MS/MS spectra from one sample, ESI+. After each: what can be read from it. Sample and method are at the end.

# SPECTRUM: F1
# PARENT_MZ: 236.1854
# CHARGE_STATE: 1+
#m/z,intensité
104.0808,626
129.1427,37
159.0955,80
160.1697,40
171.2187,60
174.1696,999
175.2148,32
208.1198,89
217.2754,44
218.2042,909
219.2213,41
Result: Composition C11H26NO4+; not identified further. A better scan would help confirm this. Some main peaks are unassigned, so the spectrum may be mixed. Retention time: 2.8 min.

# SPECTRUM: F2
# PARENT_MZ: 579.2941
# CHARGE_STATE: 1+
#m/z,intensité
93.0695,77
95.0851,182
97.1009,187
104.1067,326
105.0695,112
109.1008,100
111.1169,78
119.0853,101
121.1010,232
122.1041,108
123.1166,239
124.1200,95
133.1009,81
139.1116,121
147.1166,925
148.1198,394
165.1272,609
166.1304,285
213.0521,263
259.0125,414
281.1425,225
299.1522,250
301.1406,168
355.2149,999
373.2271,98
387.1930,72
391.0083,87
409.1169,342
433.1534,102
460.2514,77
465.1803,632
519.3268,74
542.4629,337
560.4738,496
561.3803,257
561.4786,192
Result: By mass alone: 165.1272 C11H17O+, 147.1166 C11H15+, 139.1116 C9H15O+, 133.1009 C10H13+, 123.1166 C9H15+, 121.1010 C9H13+, 119.0853 C9H11+, 111.1169 C8H15+, 109.1008 C8H13+, 105.0695 C8H9+, 104.1067 C5H14NO+, 97.1009 C7H13+, 95.0851 C7H11+, 93.0695 C7H9+. No formula scored well. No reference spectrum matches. Retention time: 7.3 min.

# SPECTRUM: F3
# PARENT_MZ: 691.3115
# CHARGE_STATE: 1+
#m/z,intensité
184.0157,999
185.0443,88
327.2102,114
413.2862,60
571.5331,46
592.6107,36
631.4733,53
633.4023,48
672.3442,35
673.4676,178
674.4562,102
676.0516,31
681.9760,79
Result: Candidate ion formulas, none certain: C36H51O11S+ 0.14. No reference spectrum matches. Retention time: 8.9 min.

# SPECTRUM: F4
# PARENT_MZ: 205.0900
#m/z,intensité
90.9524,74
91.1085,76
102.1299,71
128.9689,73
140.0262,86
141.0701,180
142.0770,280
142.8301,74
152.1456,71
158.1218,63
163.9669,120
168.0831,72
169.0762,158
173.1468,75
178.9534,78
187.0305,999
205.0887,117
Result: No formula scored well. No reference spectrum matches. Retention time: 12.2 min.

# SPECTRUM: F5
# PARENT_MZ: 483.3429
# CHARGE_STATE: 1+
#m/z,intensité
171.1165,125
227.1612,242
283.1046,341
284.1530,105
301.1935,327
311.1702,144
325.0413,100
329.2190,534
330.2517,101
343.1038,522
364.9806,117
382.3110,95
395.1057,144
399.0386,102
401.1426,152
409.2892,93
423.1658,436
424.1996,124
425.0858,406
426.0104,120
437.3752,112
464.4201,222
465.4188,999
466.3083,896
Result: Ion formula probably C29H48NaO4+. Another ion of the same compound would help confirm this. Retention time: 34.0 min.

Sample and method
Organism: Homo sapiens
Mass spectrometer: LTQ Velos ETD
Sample: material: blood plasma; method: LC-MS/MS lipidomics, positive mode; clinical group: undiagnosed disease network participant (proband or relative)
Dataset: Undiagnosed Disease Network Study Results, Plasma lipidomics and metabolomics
